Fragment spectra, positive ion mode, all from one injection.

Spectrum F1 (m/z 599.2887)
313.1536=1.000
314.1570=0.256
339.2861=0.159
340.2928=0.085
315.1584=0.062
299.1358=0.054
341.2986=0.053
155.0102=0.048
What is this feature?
C34H39N4O6+; most likely C34H38N4O6 as [M+H]+. No structure assigned. Likely class: Tetrapyrroles and derivatives. A better scan would help confirm this. Estimated probability 0.86. RT = 556 s.
Structure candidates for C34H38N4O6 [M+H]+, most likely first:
- C=CC1=C(C)C(=Cc2[nH]c(Cc3[nH]c(C=C4NC(=O)C(C)=C4C=C)c(C)c3CCC(=O)O)c(CCC(=O)OC)c2C)NC1=O: 17%
- C=CC1=C(C)C(=Cc2[nH]c(Cc3[nH]c(C=C4NC(=O)C(C)=C4C=C)c(C)c3CCC(=O)OC)c(CCC(=O)O)c2C)NC1=O: 6%
- C=CC1=C(C)C(=O)NC1=Cc1[nH]c(Cc2[nH]c(C=C3NC(=O)C(C)=C3C=C)c(C)c2CCC(=O)OC)c(CCC(=O)O)c1C: 5%
- COc1cc(-c2ccc(N(C)CCN(C)c3ccc(-c4cc(OC)c(C(C)=O)c(OC)c4)nc3)cn2)cc(OC)c1C(C)=O: 5%
- C=CC1=C(C)C(=Cc2[nH]c(Cc3[nH]c(C=C4NC(=O)C(C=C)=C4C)c(C)c3CCC(=O)OC)c(CCC(=O)O)c2C)NC1=O: 4%
- something else: 63%

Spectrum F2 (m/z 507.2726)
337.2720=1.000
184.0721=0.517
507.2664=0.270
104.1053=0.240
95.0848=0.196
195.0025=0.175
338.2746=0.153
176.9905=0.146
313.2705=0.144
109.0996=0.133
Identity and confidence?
Small ions: 104.1053 C5H14NO+, 95.0848 C7H11+. Possible markers: 104.1053 (choline). No confident formula. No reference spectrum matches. RT = 556 s

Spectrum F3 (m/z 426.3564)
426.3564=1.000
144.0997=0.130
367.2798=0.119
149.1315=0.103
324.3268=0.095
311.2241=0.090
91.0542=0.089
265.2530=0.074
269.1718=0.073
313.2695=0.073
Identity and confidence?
Neutral losses: C3H9N to 367.2798. Tentative composition C25H48NO4+. RT = 562 s

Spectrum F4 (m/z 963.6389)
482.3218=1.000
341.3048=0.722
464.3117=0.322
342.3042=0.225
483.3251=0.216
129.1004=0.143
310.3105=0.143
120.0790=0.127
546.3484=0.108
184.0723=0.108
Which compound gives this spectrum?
Ion formula C46H97N2O14P2+; adduct and structure open. A better scan would help confirm this. Estimated probability 0.93. RT = 564 s

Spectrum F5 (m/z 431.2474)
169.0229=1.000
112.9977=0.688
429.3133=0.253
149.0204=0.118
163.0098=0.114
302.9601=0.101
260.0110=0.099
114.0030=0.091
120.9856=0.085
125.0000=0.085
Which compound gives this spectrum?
Small ions: 169.0229 C6H5N2O4+. No confident formula. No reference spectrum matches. RT = 568 s

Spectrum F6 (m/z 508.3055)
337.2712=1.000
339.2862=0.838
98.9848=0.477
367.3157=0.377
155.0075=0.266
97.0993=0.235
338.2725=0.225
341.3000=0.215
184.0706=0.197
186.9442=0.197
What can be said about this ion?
Tentative composition C24H47NO8P+. Another ion of the same compound would help confirm this. RT = 572 s

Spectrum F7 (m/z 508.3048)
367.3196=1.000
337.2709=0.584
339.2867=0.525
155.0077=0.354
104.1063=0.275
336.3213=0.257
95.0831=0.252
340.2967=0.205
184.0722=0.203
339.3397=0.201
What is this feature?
Tentative composition C24H47NO8P+. Another ion of the same compound would help confirm this. Estimated probability 0.59. RT = 573 s

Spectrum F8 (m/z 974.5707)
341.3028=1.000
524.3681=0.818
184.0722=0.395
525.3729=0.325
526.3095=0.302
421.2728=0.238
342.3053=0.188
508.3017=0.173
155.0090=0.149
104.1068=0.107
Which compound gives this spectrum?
Small ions: 104.1068 C5H14NO+. No confident formula. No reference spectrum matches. RT = 573 s

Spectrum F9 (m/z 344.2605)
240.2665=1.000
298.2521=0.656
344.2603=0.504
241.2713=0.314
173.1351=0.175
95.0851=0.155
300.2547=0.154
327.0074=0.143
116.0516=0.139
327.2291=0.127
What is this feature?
Small ions: 95.0851 C7H11+. No confident formula. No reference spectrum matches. RT = 578 s

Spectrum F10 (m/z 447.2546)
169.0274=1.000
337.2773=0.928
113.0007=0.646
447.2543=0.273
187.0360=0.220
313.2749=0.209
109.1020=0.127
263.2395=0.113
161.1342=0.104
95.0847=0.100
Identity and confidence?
Small ions: 95.0847 C7H11+. No confident formula. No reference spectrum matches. RT = 580 s

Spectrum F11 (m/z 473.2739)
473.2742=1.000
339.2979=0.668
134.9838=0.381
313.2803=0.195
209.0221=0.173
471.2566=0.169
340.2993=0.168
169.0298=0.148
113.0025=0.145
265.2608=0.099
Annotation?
No confident formula. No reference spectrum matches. RT = 597 s

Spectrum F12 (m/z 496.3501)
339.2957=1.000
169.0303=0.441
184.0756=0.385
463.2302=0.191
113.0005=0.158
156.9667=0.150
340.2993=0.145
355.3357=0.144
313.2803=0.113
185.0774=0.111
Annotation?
No confident formula. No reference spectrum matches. RT = 598 s

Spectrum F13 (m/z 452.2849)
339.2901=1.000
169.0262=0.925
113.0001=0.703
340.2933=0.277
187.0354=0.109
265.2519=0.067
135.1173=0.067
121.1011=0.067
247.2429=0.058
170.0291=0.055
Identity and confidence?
Small ions: 135.1173 C10H15+, 121.1011 C9H13+. No confident formula. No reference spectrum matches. RT = 601 s

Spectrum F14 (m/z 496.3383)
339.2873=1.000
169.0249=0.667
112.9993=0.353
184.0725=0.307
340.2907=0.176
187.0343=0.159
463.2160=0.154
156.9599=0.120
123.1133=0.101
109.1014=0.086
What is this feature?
Small ions: 109.1014 C8H13+. No confident formula. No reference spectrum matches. RT = 610 s

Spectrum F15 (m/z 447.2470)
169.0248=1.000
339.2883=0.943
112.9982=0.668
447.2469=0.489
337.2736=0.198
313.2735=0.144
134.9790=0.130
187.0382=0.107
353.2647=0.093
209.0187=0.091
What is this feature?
Tentative composition C20H41NaO7P+. Another ion of the same compound would help confirm this. Estimated probability 0.65. RT = 612 s

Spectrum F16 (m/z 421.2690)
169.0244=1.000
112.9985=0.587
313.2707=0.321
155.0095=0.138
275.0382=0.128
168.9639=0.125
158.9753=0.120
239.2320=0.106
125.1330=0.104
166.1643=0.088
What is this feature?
Small ions: 125.1330 C9H17+. Formula candidates: C21H42O6P+ 0.16. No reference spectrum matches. RT = 615 s

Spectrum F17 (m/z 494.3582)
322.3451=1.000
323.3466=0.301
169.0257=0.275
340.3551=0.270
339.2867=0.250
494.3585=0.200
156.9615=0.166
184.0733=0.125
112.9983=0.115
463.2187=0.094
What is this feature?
Tentative composition C25H53NO6P+. Likely class: Glycerophospholipids. Estimated probability 0.71. RT = 621 s

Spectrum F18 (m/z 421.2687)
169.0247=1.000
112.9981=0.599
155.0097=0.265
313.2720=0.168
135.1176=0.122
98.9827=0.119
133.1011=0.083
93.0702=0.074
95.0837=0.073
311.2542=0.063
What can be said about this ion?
Small ions: 133.1011 C10H13+, 93.0702 C7H9+. No confident formula. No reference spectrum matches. RT = 624 s

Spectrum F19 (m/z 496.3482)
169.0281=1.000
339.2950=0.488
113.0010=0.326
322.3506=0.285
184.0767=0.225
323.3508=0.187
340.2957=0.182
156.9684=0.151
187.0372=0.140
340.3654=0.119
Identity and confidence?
No confident formula. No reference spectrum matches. RT = 629 s

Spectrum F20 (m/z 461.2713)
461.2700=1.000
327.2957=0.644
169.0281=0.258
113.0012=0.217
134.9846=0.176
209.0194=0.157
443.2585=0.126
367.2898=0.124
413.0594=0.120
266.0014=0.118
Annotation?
Neutral losses: H2O to 443.2585. No confident formula. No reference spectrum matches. RT = 630 s

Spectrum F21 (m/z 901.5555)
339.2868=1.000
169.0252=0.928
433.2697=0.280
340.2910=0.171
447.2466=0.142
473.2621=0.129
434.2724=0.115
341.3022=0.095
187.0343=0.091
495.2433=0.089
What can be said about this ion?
Tentative composition C44H87O14P2+. Another ion of the same compound would help confirm this. Estimated probability 0.65. RT = 634 s

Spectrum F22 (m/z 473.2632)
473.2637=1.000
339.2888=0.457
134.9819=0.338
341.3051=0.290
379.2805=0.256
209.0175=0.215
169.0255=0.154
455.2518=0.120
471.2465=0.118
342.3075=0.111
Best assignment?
Neutral losses: H2O to 455.2518. [M+Na]+ of C22H43O7P; a weak lead is CCCCCCCCC=CCCCCCCCC(=O)OCC(O)COP(=O)(O)OC or something close to it. Estimated probability 0.50. RT = 637 s.
Structure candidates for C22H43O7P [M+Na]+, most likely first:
- CCCCCCCCC=CCCCCCCCC(=O)OCC(O)COP(=O)(O)OC: 40%
- (2-methoxy-3-phosphonooxypropyl) (Z)-octadec-9-enoate, CCCCCCCCC=CCCCCCCCC(=O)OCC(COP(=O)(O)O)OC: 23%
- CCCCCCCCC=CCCCCCCCC(=O)OC(CO)COP(=O)(O)OC: 6%
- something else: 31%

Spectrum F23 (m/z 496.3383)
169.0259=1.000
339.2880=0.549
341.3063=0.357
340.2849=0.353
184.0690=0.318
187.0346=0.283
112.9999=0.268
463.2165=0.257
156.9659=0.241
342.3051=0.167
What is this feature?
Tentative composition C24H51NO7P+. Estimated probability 0.52. RT = 639 s

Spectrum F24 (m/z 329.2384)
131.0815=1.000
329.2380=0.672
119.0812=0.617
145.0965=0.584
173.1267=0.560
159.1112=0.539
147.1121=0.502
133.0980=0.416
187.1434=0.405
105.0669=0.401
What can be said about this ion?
No confident formula. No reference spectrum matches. RT = 650 s

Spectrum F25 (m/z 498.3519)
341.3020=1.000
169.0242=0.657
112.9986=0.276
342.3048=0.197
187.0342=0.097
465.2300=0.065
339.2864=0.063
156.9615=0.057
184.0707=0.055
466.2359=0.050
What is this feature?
C24H53NO7P+; most likely C24H49O7P as [M+NH4]+. No structure assigned. Estimated probability 0.74. RT = 654 s.
Structure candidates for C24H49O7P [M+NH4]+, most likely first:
- CCCCCCCCCCCCCCCCCC(=O)OCC(O)COP(=O)(OC)OCC (in silico): 16%
- something else: 84%

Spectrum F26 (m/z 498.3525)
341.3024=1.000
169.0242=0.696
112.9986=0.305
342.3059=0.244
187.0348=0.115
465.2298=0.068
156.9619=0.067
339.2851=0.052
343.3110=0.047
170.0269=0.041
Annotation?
C24H53NO7P+; most likely C24H49O7P as [M+NH4]+. No structure assigned. Estimated probability 0.74. RT = 655 s.
Structure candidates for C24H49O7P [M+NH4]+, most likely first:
- CCCCCCCCCCCCCCCCCC(=O)OCC(O)COP(=O)(OC)OCC (in silico): 16%
- something else: 84%

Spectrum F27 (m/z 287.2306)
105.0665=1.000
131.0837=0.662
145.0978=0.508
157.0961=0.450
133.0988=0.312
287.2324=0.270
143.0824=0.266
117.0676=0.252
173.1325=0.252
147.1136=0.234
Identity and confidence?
No confident formula. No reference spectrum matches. RT = 657 s

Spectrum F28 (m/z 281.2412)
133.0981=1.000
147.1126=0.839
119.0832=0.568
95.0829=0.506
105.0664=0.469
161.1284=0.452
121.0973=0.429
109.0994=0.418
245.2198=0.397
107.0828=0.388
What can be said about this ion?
Neutral losses: 2 H2O to 245.2198. No confident formula. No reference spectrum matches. RT = 658 s

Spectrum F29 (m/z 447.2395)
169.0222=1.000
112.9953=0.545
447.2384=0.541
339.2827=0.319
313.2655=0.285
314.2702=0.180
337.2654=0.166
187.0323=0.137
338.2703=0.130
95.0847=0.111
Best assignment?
Small ions: 95.0847 C7H11+. No confident formula. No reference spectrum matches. RT = 661 s

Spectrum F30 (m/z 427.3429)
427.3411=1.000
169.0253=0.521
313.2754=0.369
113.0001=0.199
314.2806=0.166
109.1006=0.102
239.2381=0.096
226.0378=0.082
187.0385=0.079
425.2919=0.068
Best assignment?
Small ions: 109.1006 C8H13+. No confident formula. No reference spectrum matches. RT = 671 s

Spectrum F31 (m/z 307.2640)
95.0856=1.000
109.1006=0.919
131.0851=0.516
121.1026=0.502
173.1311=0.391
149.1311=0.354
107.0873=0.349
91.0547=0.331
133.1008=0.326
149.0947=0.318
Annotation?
Tentatively the lipid FA 20:3 (C20H34O2, [M+H]+). Estimated probability 0.52. RT = 674 s

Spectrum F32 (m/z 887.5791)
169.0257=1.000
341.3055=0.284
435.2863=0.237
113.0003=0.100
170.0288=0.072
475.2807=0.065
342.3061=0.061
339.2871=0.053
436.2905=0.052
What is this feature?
Tentative composition C44H89O13P2+. Another ion of the same compound would help confirm this. Estimated probability 0.53. RT = 677 s

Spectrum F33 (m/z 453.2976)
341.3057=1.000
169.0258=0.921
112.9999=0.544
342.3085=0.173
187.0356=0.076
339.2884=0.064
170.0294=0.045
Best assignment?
[M+H]+ of C22H45O7P; a weak lead is CCCCCCCCCCCCCCCCCC(=O)OCC(O)COP(=O)(O)OC or something close to it. Likely class: Glycerophospholipids. Estimated probability 0.53. RT = 679 s.
Structure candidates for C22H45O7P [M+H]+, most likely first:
- CCCCCCCCCCCCCCCCCC(=O)OCC(O)COP(=O)(O)OC: 39%
- CCCCCCCCCCCCCCCCCC(=O)OC(CO)COP(=O)(O)OC (in silico): 3%
- something else: 58%

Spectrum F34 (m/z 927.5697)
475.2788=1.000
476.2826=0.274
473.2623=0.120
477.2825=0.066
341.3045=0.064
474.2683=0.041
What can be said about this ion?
Tentative composition C44H90NaO14P2+. Likely class: Glycerophospholipids. Estimated probability 0.88. RT = 686 s

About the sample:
Source: Homo sapiens
Instrument: maXis
Preparation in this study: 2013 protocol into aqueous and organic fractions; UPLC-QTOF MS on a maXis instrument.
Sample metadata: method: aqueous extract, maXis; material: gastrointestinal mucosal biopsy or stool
Study: Human dataset
